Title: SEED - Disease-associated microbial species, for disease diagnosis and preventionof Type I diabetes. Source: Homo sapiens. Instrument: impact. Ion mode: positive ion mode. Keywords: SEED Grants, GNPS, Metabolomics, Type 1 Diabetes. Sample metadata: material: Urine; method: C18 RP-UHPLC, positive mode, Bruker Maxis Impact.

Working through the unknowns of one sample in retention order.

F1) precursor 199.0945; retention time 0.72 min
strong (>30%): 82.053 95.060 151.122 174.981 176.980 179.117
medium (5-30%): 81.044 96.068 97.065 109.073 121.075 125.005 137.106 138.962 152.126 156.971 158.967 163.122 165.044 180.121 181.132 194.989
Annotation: The ion is C8H16NaO4+. This ion alone may not settle the call. Some main peaks are unassigned, so the spectrum may be mixed.

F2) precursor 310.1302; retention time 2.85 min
strong (>30%): 98.060 [C5H8NO+] 107.049 [C7H7O+] 135.044 [C8H7O2+] 149.060 [C9H9O2+] 150.058 165.055 [C9H9O3+] 167.072 [C9H11O3+] 194.082 [C10H12NO3+] 310.130 [precursor]
medium (5-30%): 99.044 [C5H7O2+] 116.071 [C5H10NO2+] 133.029 [C8H5O2+] 137.061 [C8H9O2+] 150.034 151.040 [C8H7O3+] 163.040 [C9H7O3+] 177.054 [C10H9O3+] 178.088 [C10H12NO2+] 181.051 [C9H9O4+] 262.108 [C14H16NO4+ (CH4O2 lost)] 280.119 [C14H18NO5+ (CH2O lost)] 291.172
Annotation: Likely formula C15H19NO6 ([M+H]+, ion C15H20NO6+). Estimated probability 0.72.

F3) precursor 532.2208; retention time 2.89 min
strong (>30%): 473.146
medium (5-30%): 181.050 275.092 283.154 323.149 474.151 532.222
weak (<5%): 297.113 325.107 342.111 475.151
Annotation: Precursor loses C3H9N to 473.146. Formula candidates: C27H34NO10+ (score 0.11, explains 100%). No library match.

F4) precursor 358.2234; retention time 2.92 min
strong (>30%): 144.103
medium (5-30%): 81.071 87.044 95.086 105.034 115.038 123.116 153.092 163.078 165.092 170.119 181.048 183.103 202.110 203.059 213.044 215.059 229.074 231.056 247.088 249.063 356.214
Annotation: By mass alone: 170.119 C9H16NO2+, 87.044 C4H7O2+, 81.071 C6H9+. No formula scored well. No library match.

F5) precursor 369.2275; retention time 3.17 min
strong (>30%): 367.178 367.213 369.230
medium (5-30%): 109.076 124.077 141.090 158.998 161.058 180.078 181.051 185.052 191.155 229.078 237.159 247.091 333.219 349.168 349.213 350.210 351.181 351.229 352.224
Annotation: Ion formula probably C18H34NaO6+. This scan alone may not settle the call.

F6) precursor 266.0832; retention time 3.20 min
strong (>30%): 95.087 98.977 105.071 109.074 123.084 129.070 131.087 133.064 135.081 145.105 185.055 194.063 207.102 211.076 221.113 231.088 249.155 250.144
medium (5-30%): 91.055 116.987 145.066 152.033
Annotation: By mass alone: 95.087 C7H11+. No formula scored well. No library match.

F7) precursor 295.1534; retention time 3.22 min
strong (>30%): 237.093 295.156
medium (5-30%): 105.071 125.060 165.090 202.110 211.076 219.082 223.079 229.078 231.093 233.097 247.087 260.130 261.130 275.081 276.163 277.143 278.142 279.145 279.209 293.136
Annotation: Precursor loses H2O to 277.143. No formula scored well. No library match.

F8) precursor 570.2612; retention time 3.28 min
strong (>30%): 249.115
medium (5-30%): 250.119 307.154 [C17H23O5+]
Annotation: Ion formula probably C27H40NO12+. This ion alone may not settle the call. Estimated probability 0.90.
